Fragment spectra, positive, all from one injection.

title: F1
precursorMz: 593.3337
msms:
  - [303.171, 999]
  - [180.101, 568, "C10H14NO2+"]
  - [304.174, 175]
  - [468.249, 129]
  - [593.335, 112, "precursor"]
  - [305.184, 97, "C17H25N2O3+"]
  - [181.105, 62]
  - [343.166, 44]
  - [469.253, 40]
  - [470.263, 40]
Annotation: Tentatively Urobilinogen, CCC1=C(C)C(Cc2[nH]c(Cc3[nH]c(CC4NC(=O)C(C)=C4CC)c(C)c3CCC(=O)O)c(CCC(=O)O)c2C)NC1=O (C33H44N4O6, [M+H]+). Retention 3.8 min.
Chance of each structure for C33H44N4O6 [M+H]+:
Urobilinogen, CCC1=C(C)C(Cc2[nH]c(Cc3[nH]c(CC4NC(=O)C(C)=C4CC)c(C)c3CCC(=O)O)c(CCC(=O)O)c2C)NC1=O (65%)
CCC1=C(C)C(Cc2[nH]c(Cc3[nH]c(CC4NC(=O)C(CC)=C4C)c(C)c3CCC(=O)O)c(CCC(=O)O)c2C)NC1=O (6%)
other (29%)

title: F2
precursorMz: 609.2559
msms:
  - [609.255, 999, "precursor"]
  - [549.229, 152]
  - [337.107, 120, "C11H22NaO10+"]
  - [338.110, 71]
  - [369.170, 69, "C15H29O10+"]
  - [574.198, 65]
  - [489.228, 62]
  - [549.270, 60]
  - [366.164, 53]
  - [227.145, 49]
  - [557.683, 49]
  - [115.075, 44, "C6H11O2+"]
  - [236.179, 42]
  - [549.078, 42]
  - [575.726, 42]
  - [210.134, 41]
  - [399.029, 41]
  - [489.178, 41, "C25H29O10+"]
  - [559.176, 40]
  - [607.344, 40]
  - [590.341, 37]
  - [144.093, 34]
Annotation: Best ion formula, uncertain: C28H42NaO13+. This scan alone may not settle the call. Retention 3.7 min.
Chance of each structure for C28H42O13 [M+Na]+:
Taxumairol O, CC(=O)OC1CC2(O)C(O)C3C(O)(CO)C(O)CC(OC(C)=O)C3(C)C(OC(C)=O)C(OC(C)=O)C(=C1C)C2(C)C (14%)
other (86%)

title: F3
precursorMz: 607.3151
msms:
  - [607.314, 999, "precursor"]
  - [387.207, 917]
  - [369.193, 804]
  - [303.172, 792]
  - [291.170, 620]
  - [180.104, 531]
  - [366.143, 365, "C20H20N3O4+"]
  - [166.085, 347, "C9H12NO2+"]
  - [365.133, 335]
  - [293.185, 223, "C16H25N2O3+"]
  - [261.114, 218, "C16H13N4+"]
  - [292.179, 179, "C19H22N3+"]
  - [305.143, 163, "C11H21N4O6+"]
  - [301.155, 152]
  - [351.187, 149]
  - [275.173, 145, "C16H23N2O2+"]
  - [304.178, 145, "C20H22N3+"]
  - [148.075, 138, "C9H10NO+"]
  - [387.171, 131, "C24H23N2O3+"]
  - [388.216, 129]
  - [244.095, 119, "C14H14NO3+"]
  - [589.333, 99]
Annotation: Best ion formula, uncertain: C33H43N4O7+. This scan alone may not settle the call. Retention 3.4 min.

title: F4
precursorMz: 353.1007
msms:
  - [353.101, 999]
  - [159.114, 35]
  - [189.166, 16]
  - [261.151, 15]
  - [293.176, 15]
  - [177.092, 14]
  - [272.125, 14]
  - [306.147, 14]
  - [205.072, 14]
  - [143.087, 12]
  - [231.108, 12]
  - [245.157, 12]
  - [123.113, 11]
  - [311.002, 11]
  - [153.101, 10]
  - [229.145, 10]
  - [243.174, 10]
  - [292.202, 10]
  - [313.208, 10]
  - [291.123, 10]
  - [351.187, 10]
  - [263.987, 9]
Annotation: Composition C18H18NaO6+; not identified further. Another ion of the same compound would help confirm this. Retention 3.7 min.

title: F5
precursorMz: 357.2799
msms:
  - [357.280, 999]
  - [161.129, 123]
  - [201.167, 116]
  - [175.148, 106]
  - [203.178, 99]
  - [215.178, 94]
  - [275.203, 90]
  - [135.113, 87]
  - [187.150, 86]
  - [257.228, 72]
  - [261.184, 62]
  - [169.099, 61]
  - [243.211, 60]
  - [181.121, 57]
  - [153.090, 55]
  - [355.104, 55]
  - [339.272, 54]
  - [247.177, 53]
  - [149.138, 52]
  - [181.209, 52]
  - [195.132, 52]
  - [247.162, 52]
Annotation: Best ion formula, uncertain: C24H37O2+. Retention 3.7 min.

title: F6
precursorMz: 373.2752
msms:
  - [373.274, 999, "precursor"]
  - [355.260, 817, "C24H35O2+ (H2O lost)"]
  - [356.266, 330]
  - [318.991, 239]
  - [261.185, 196, "C17H25O2+"]
  - [247.167, 185, "C16H23O2+"]
  - [329.001, 165]
  - [217.159, 157, "C15H21O+"]
  - [371.256, 145]
  - [231.177, 108]
  - [192.080, 102]
  - [218.194, 97]
  - [363.079, 97]
  - [226.156, 94]
  - [121.097, 91]
  - [159.117, 83, "C12H15+"]
  - [161.019, 83]
  - [211.145, 83]
  - [221.151, 83, "C14H21O2+"]
  - [308.688, 83]
  - [248.173, 80]
  - [145.043, 77]
Annotation: Best ion formula, uncertain: C24H37O3+. Retention 3.6 min.

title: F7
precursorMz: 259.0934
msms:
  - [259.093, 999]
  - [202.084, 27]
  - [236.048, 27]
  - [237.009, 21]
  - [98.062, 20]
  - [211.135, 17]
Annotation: Best ion formula, uncertain: C13H16NaO4+. This scan alone may not settle the call. Retention 3.5 min.

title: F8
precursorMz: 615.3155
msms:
  - [615.317, 999, "precursor"]
  - [313.152, 567]
  - [325.149, 294]
  - [202.082, 153]
  - [180.103, 143, "C10H14NO2+"]
  - [315.166, 132]
  - [337.110, 124]
  - [326.157, 95]
  - [491.236, 89]
  - [327.171, 79]
  - [613.350, 51]
  - [203.089, 49]
  - [299.115, 47]
  - [334.189, 46]
  - [301.154, 42]
  - [323.138, 42]
  - [598.375, 42]
  - [322.244, 41]
  - [347.126, 41]
  - [87.037, 39]
  - [612.017, 39]
  - [195.098, 37]
Annotation: Best ion formula, uncertain: C33H44N4NaO6+. Retention 3.7 min.
Chance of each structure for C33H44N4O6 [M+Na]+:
Urobilinogen, CCC1=C(C)C(Cc2[nH]c(Cc3[nH]c(CC4NC(=O)C(C)=C4CC)c(C)c3CCC(=O)O)c(CCC(=O)O)c2C)NC1=O (30%)
other (70%)

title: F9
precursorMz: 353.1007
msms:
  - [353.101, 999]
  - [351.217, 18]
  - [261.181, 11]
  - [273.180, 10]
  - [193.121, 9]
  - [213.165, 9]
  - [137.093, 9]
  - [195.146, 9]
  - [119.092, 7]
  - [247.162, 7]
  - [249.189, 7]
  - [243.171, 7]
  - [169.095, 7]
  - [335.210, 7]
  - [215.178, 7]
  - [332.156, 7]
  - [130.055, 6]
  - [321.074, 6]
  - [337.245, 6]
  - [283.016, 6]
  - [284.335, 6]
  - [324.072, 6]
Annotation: Composition C18H18NaO6+; not identified further. Another ion of the same compound would help confirm this. Retention 3.7 min.

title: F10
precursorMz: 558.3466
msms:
  - [504.316, 999, "C29H46NO4S+ (3 H2O lost)"]
  - [522.324, 184, "C29H48NO5S+ (2 H2O lost)"]
  - [505.324, 120]
  - [555.381, 115]
  - [523.339, 113]
  - [271.204, 105, "C19H27O+"]
  - [297.223, 105]
  - [281.051, 87]
  - [165.073, 85]
  - [510.180, 85]
  - [178.131, 79]
  - [303.167, 79]
  - [323.169, 79, "C18H27O3S+"]
  - [509.484, 79]
  - [555.231, 79]
  - [147.117, 74, "C11H15+"]
  - [252.109, 74, "C9H18NO7+"]
  - [254.142, 74, "C10H24NO4S+"]
  - [149.062, 72, "C6H13O2S+"]
  - [239.033, 72]
  - [350.164, 72, "C15H28NO6S+"]
  - [445.245, 72]
Annotation: Best ion formula, uncertain: C29H52NO7S+. Likely class: Steroids and steroid derivatives. Retention 3.6 min.
Chance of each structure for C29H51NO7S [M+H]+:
CC(CCCC(C)C1CCC2C3C(O)CC4CC(O)CCC4(C)C3CC(O)C12C)C(=O)NCCS(=O)(=O)O (16%)
CC(C)C(CS(=O)(=O)O)NC(=O)CCC(C)C1CCC2C3C(O)CC4CC(O)CCC4(C)C3CC(O)C12C (5%)
other (79%)

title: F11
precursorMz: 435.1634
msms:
  - [435.163, 999, "precursor"]
  - [377.159, 349]
  - [415.229, 180]
  - [227.126, 162]
  - [245.137, 131]
  - [317.135, 109]
  - [189.109, 92]
  - [235.134, 90, "C14H19O3+"]
  - [175.113, 76, "C12H15O+"]
  - [295.146, 70]
  - [171.098, 67, "C7H16NaO3+"]
  - [433.255, 60]
  - [416.241, 50]
  - [209.154, 47, "C13H21O2+"]
  - [378.030, 41]
  - [147.085, 39]
  - [261.216, 39]
  - [433.217, 39]
  - [215.066, 38, "C11H12NaO3+"]
  - [246.138, 36]
  - [236.131, 35]
  - [405.651, 34]
Annotation: Best ion formula, uncertain: C20H28NaO9+. This scan alone may not settle the call. Retention 3.5 min.

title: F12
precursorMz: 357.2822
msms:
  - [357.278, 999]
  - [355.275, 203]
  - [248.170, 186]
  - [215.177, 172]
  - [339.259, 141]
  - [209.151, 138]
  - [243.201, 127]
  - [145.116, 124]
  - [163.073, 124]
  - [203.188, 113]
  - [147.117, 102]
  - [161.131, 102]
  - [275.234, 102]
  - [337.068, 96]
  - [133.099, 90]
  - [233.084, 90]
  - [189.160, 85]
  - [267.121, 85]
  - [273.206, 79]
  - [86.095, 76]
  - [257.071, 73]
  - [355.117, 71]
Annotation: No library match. Formula: undetermined. Low-mass fragments fit 147.117 C11H15+, 86.095 C5H12N+. Commonly read as 86.095 (leucine or isoleucine immonium), though other structures fit. Retention 3.7 min.

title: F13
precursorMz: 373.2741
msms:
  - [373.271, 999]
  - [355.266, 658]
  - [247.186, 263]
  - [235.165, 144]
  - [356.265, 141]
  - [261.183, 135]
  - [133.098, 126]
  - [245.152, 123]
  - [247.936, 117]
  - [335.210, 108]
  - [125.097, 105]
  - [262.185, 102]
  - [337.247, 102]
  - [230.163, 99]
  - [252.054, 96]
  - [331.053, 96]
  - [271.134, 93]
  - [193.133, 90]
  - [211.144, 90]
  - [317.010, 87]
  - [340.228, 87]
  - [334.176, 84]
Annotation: Composition C24H37O3+; not identified further. This scan alone may not settle the call. Retention 3.4 min.

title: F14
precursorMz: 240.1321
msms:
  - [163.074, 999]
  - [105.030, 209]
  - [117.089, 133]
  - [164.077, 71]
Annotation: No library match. Candidate ion formulas, none certain: C11H18N3O3+ (score 0.15, explains 84%). Retention 3.4 min.

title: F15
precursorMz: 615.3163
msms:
  - [615.312, 999, "precursor"]
  - [325.151, 285]
  - [313.152, 280]
  - [202.084, 199]
  - [303.170, 114]
  - [490.222, 105]
  - [314.156, 104]
  - [365.137, 93]
  - [326.153, 82]
  - [613.371, 75]
  - [171.112, 68, "C8H15N2O2+"]
  - [337.111, 66]
  - [282.165, 65]
  - [613.297, 58]
  - [286.083, 53]
  - [532.729, 51]
  - [375.743, 49]
  - [303.132, 48]
  - [573.241, 48]
  - [149.048, 46]
  - [267.162, 46, "C9H23N4O5+"]
  - [281.057, 46]
Annotation: Likely formula C33H44N4O6 ([M+Na]+, ion C33H44N4NaO6+). Another ion of the same compound would help confirm this. Retention 3.7 min.

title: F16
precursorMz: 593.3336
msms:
  - [303.171, 999]
  - [180.101, 473, "C10H14NO2+"]
  - [304.173, 203]
  - [593.331, 184]
  - [468.251, 153]
  - [305.185, 72, "C17H25N2O3+"]
  - [470.261, 46, "C26H36N3O5+"]
  - [343.168, 42, "C24H23O2+"]
  - [181.105, 39]
  - [344.170, 35]
  - [469.253, 33]
Annotation: Likely Urobilinogen, CCC1=C(C)C(Cc2[nH]c(Cc3[nH]c(CC4NC(=O)C(C)=C4CC)c(C)c3CCC(=O)O)c(CCC(=O)O)c2C)NC1=O (C33H44N4O6, [M+H]+). Likely class: Tetrapyrroles and derivatives. Retention 3.7 min.
Chance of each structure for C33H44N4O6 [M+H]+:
Urobilinogen, CCC1=C(C)C(Cc2[nH]c(Cc3[nH]c(CC4NC(=O)C(C)=C4CC)c(C)c3CCC(=O)O)c(CCC(=O)O)c2C)NC1=O (72%)
CCC1=C(C)C(Cc2[nH]c(Cc3[nH]c(CC4NC(=O)C(CC)=C4C)c(C)c3CCC(=O)O)c(CCC(=O)O)c2C)NC1=O (6%)
other (22%)

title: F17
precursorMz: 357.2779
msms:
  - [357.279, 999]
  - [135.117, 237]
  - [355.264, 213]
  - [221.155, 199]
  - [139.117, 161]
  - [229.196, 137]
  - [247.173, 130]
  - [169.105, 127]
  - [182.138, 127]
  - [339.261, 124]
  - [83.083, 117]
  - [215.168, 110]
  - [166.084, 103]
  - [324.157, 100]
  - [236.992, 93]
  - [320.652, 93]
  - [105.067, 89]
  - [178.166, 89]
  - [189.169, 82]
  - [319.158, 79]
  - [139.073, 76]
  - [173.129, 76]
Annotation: Best ion formula, uncertain: C24H37O2+. Retention 3.8 min.

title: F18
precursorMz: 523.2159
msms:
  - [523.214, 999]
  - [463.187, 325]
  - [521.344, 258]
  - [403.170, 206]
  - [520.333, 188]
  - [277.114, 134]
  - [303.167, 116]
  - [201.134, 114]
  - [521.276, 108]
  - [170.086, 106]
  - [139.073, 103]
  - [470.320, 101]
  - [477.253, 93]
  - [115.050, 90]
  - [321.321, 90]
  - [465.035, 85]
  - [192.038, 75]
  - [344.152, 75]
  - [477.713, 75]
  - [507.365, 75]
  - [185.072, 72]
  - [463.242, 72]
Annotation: Best ion formula, uncertain: C24H36NaO11+. This scan alone may not settle the call. Retention 3.6 min.

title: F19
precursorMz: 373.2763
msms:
  - [355.263, 999, "C24H35O2+ (H2O lost)"]
  - [373.276, 247, "precursor"]
  - [356.266, 192]
  - [255.211, 98, "C19H27+"]
  - [245.153, 81, "C16H21O2+"]
  - [213.166, 53]
  - [241.191, 53, "C18H25+"]
  - [331.126, 49]
  - [337.248, 47, "C24H33O+ (2 H2O lost)"]
  - [228.185, 45]
  - [261.186, 45, "C17H25O2+"]
  - [251.153, 44]
  - [320.735, 44]
  - [149.056, 43]
  - [206.126, 43]
  - [277.991, 42]
  - [287.199, 42, "C19H27O2+ (C5H10O lost)"]
  - [233.136, 40]
  - [318.749, 40]
  - [328.995, 40]
  - [267.053, 39]
  - [149.127, 38]
Annotation: Best ion formula, uncertain: C24H37O3+. Likely class: Steroids and steroid derivatives. Retention 3.7 min.

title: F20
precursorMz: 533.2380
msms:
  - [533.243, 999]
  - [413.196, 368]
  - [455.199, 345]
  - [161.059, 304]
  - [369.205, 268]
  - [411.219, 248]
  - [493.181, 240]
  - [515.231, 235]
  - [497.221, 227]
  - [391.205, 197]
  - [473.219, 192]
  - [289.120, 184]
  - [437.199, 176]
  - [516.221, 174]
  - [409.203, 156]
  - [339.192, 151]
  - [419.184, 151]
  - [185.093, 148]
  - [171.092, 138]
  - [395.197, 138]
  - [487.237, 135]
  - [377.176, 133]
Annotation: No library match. Candidate ion formulas, none certain: C32H34N2NaO4+ (score 0.35, explains 90%). Losses from the precursor: C2H4O2 to 473.219. Retention 3.6 min.

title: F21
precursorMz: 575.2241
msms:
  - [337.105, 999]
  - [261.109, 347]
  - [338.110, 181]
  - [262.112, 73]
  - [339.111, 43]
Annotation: Best ion formula, uncertain: C31H36NaO9+. Retention 3.4 min.

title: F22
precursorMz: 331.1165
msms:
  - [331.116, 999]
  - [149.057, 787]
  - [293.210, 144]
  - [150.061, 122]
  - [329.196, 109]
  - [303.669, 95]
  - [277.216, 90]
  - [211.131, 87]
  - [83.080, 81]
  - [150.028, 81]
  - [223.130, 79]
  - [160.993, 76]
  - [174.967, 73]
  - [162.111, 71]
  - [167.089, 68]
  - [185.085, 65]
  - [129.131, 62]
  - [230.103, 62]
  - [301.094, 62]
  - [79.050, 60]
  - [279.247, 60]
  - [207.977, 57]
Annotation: Composition C18H19O6+; not identified further. This scan alone may not settle the call. Some main peaks are unassigned, so the spectrum may be mixed. Retention 3.5 min.

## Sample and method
Species: Homo sapiens
Mass spectrometer: maXis
Study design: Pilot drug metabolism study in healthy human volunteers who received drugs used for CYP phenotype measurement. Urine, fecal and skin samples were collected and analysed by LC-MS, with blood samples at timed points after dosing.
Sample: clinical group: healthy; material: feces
Study: DrugMetabolism
